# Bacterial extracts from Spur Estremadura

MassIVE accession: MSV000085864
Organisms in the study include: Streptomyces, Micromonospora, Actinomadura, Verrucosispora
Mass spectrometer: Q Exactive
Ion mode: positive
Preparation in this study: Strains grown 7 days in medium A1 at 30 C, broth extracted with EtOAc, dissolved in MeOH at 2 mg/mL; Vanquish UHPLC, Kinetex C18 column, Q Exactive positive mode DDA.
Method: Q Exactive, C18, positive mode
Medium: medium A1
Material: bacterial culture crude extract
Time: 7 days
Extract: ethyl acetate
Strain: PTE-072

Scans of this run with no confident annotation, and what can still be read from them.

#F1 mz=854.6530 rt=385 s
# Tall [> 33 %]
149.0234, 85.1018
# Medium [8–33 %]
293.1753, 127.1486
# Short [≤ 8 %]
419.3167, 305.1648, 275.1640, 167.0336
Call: [2M+NH4]+ of C26H42O4; a weak lead is Diisononyl phthalate, CC(C)CCCCCCOC(=O)c1ccccc1C(=O)OCCCCCCC(C)C or something close to it. Class: Benzene and substituted derivatives. Another ion of the same compound would help confirm this.
Fragment ions: 85.1018: C6H13+; 127.1486: C9H19+; 149.0234: C8H5O3+; 167.0336: C8H7O4+; 275.1640: C17H23O3+; 293.1753: C17H25O4+; 419.3167: C26H43O4+

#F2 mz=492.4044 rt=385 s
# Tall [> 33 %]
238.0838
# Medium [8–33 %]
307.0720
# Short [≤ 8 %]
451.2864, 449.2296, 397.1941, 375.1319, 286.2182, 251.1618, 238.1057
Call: The ion is C30H54NO4+. A better scan would help confirm this. Some main peaks are unassigned, so the spectrum may be mixed.

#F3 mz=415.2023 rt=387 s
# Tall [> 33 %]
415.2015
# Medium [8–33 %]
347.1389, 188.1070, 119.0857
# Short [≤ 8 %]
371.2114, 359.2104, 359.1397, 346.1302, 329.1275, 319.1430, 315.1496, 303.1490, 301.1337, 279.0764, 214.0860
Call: Tentative composition C26H27N2O3+. Another ion of the same compound would help confirm this.
Fragment ions: 119.0857: C9H11+; 188.1070: C12H14NO+; 214.0860: C13H12NO2+; 279.0764: C16H11N2O3+; 301.1337: C20H17N2O+; 303.1490: C20H19N2O+; 315.1496: C21H19N2O+; 347.1389: C21H19N2O3+; 359.1397: C22H19N2O3+; 371.2114: C25H27N2O+; 415.2015: C26H27N2O3+ precursor

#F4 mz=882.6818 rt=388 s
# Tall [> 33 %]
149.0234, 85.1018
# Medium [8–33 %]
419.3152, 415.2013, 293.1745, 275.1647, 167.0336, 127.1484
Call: Small ions: 127.1484 C9H19+, 85.1018 C6H13+.

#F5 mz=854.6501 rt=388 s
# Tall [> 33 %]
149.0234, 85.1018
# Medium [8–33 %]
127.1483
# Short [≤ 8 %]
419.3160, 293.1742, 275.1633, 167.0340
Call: Ion C52H88NO8+, likely [2M+NH4]+ of C26H42O4; structure open. Another ion of the same compound would help confirm this.
Fragment ions: 85.1018: C6H13+; 127.1483: C9H19+; 149.0234: C8H5O3+; 167.0340: C8H7O4+; 293.1742: C17H25O4+; 419.3160: C26H43O4+

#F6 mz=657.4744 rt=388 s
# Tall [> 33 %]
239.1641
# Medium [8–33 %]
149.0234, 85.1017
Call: Small ions: 85.1017 C6H13+. Formula candidates: C40H65O7+ (90% of fragment height).

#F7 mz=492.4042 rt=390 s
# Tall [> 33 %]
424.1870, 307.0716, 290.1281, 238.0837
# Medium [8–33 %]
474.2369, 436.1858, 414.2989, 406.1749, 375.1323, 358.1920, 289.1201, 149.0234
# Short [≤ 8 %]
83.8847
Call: The ion is C30H54NO4+. A better scan would help confirm this. Some main peaks are unassigned, so the spectrum may be mixed.

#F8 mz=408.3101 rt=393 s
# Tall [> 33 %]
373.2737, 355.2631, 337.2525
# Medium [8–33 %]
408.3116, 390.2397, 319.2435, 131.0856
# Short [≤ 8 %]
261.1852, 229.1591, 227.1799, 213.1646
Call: Likely 7alpha-hydroxy-3-oxo-5beta-cholan-24-oate, CC(CCC(=O)O)C1CCC2C3C(O)CC4CC(=O)CCC4(C)C3CCC12C or a close isomer (C24H38O4, [M+NH4]+). Class: Steroids and steroid derivatives.
Fragment ions: 131.0856: C10H11+; 213.1646: C16H21+; 319.2435: C24H31+; 337.2525: C24H33O+; 355.2631: C24H35O2+; 373.2737: C24H37O3+; 408.3116: C24H42NO4+ precursor
Ranked candidates for C24H38O4 [M+NH4]+: 12alpha-hydroxy-3-oxo-5beta-cholan-24-oate, CC(CCC(=O)O)C1CCC2C3CCC4CC(=O)CCC4(C)C3CC(O)C12C 28%; 7alpha-hydroxy-3-oxo-5beta-cholan-24-oate, CC(CCC(=O)O)C1CCC2C3C(O)CC4CC(=O)CCC4(C)C3CCC12C 21%; CC(CCC(=O)O)C1CCC2C3CC(=O)C4CC(O)CCC4(C)C3CCC12C 3%; something else 48%

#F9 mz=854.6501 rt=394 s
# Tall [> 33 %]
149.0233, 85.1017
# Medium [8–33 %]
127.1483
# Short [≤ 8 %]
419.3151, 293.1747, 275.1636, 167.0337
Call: Ion C52H88NO8+, likely [2M+NH4]+ of C26H42O4; structure open. Class: Benzene and substituted derivatives. Another ion of the same compound would help confirm this.
Fragment ions: 85.1017: C6H13+; 127.1483: C9H19+; 149.0233: C8H5O3+; 167.0337: C8H7O4+; 275.1636: C17H23O3+; 293.1747: C17H25O4+; 419.3151: C26H43O4+

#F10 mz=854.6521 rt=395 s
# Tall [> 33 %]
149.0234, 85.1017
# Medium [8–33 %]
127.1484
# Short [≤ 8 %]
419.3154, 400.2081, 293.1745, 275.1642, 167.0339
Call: Ion C52H88NO8+, likely [2M+NH4]+ of C26H42O4; structure open. Class: Benzene and substituted derivatives. Another ion of the same compound would help confirm this.
Fragment ions: 85.1017: C6H13+; 127.1484: C9H19+; 149.0234: C8H5O3+; 167.0339: C8H7O4+; 275.1642: C17H23O3+; 293.1745: C17H25O4+; 419.3154: C26H43O4+

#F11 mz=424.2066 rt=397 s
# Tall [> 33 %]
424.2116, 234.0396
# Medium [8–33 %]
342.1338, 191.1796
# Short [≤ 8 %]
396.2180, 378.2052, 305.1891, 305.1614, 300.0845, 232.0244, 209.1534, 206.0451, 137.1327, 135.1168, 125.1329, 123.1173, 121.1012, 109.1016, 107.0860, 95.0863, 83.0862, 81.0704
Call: Small ions: 137.1327 C10H17+, 135.1168 C10H15+, 125.1329 C9H17+, 123.1173 C9H15+, 121.1012 C9H13+, 109.1016 C8H13+, 107.0860 C8H11+, 95.0863 C7H11+, 83.0862 C6H11+, 81.0704 C6H9+.

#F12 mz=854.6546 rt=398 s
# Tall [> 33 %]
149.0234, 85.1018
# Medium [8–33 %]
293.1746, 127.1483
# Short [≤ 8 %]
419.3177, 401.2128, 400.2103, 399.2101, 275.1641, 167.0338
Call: Ion C52H88NO8+, likely [2M+NH4]+ of C26H42O4; structure open. Another ion of the same compound would help confirm this.
Fragment ions: 85.1018: C6H13+; 127.1483: C9H19+; 149.0234: C8H5O3+; 167.0338: C8H7O4+; 275.1641: C17H23O3+; 293.1746: C17H25O4+; 399.2101: C31H27+; 419.3177: C26H43O4+

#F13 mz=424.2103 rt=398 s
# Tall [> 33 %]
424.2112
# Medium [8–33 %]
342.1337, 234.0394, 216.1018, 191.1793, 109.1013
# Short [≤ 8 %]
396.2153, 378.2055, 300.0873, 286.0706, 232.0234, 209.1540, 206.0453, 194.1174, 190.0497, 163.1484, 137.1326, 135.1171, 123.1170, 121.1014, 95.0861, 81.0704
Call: Ion C25H30NO5+, likely [M+H]+ of C25H29NO5; structure open.
Fragment ions: 81.0704: C6H9+; 95.0861: C7H11+; 109.1013: C8H13+; 121.1014: C9H13+; 123.1170: C9H15+; 135.1171: C10H15+; 137.1326: C10H17+; 163.1484: C12H19+; 190.0497: C10H8NO3+; 191.1793: C14H23+; 194.1174: C11H16NO2+; 206.0453: C10H8NO4+; 209.1540: C13H21O2+; 216.1018: C13H14NO2+; 232.0234: C11H6NO5+; 234.0394: C11H8NO5+; 286.0706: C15H12NO5+; 300.0873: C16H14NO5+; 342.1337: C19H20NO5+; 378.2055: C24H28NO3+; 424.2112: C25H30NO5+ precursor

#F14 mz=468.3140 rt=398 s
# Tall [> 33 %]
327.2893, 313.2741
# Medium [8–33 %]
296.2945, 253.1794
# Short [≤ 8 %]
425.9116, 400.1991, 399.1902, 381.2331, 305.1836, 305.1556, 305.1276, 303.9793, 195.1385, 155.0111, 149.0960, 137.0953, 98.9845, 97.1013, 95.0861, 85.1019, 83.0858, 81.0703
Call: Formula candidates: C26H46NO4S+ (66% of fragment height). The first would be C26H45NO4S as [M+H]+. If C26H46NO4S+: peaks explained: 327.2893 C20H39O3+, 313.2741 C19H37O3+, 296.2945 C19H38NO+, 253.1794 C15H25O3+, 195.1385 C12H19O2+, 149.0960 C10H13O+, 97.1013 C7H13+, 95.0861 C7H11+, 85.1019 C6H13+, 83.0858 C6H11+.

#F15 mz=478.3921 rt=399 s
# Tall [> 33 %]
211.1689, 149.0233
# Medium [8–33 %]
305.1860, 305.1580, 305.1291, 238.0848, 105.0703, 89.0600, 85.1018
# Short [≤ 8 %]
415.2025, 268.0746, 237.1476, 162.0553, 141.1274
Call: Tentative composition C29H52NO4+. A better scan would help confirm this.
Fragment ions: 85.1018: C6H13+; 105.0703: C8H9+; 141.1274: C9H17O+; 149.0233: C8H5O3+; 162.0553: C9H8NO2+; 211.1689: C13H23O2+

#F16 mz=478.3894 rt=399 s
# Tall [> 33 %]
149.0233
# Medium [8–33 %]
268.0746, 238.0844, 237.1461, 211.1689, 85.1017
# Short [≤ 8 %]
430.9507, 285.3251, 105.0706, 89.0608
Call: The ion is C29H52NO4+. A better scan would help confirm this.
Fragment ions: 85.1017: C6H13+; 105.0706: C8H9+; 149.0233: C8H5O3+; 211.1689: C13H23O2+

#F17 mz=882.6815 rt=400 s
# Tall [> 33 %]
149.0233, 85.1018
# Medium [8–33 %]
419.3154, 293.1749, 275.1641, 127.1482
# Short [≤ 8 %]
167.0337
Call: Small ions: 127.1482 C9H19+, 85.1018 C6H13+.

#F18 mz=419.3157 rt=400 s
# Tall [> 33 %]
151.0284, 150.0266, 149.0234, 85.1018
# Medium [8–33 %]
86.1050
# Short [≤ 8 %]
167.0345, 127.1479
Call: Ion C26H43O4+, likely [M+H]+ of C26H42O4; structure open. Some main peaks are unassigned, so the spectrum may be mixed.

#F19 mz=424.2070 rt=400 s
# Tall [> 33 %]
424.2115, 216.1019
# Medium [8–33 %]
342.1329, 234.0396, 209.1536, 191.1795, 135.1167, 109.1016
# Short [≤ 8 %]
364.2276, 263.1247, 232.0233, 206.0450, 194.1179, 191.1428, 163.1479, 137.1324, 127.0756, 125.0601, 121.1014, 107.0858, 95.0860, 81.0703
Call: Formula candidates: C20H30N3O7+ (95% of fragment height). The first would be C20H29N3O7 as [M+H]+. If C20H30N3O7+: main product ions: 342.1329 C19H20NO5+, 263.1247 C10H19N2O6+, 234.0396 C11H8NO5+, 216.1019 C13H14NO2+, 209.1536 C13H21O2+, 206.0450 C10H8NO4+, 194.1179 C11H16NO2+, 191.1795 C14H23+, 191.1428 C13H19O+, 163.1479 C12H19+, 137.1324 C10H17+, 135.1167 C10H15+, 127.0756 C7H11O2+, 125.0601 C7H9O2+, 121.1014 C9H13+, 109.1016 C8H13+, 107.0858 C8H11+, 95.0860 C7H11+, 81.0703 C6H9+.

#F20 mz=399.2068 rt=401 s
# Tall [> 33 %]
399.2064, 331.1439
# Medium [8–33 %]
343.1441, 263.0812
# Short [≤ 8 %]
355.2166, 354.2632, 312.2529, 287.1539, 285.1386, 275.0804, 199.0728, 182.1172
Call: Tentative composition C26H27N2O2+.
Fragment ions: 263.0812: C16H11N2O2+; 287.1539: C20H19N2+; 331.1439: C21H19N2O2+; 343.1441: C22H19N2O2+; 355.2166: C25H27N2+; 399.2064: C26H27N2O2+ precursor

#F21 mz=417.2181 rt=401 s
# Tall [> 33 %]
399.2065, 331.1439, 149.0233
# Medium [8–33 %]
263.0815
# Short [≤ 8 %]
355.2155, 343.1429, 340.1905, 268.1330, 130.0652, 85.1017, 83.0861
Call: Tentative composition C26H29N2O3+.
Fragment ions: 83.0861: C6H11+; 85.1017: C6H13+; 130.0652: C9H8N+; 149.0233: C8H5O3+; 263.0815: C16H11N2O2+; 268.1330: C17H18NO2+; 331.1439: C21H19N2O2+; 340.1905: C21H26NO3+; 399.2065: C26H27N2O2+

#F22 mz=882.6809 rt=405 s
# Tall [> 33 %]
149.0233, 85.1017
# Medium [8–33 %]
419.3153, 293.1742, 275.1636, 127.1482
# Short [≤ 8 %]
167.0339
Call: Small ions: 127.1482 C9H19+, 85.1017 C6H13+.
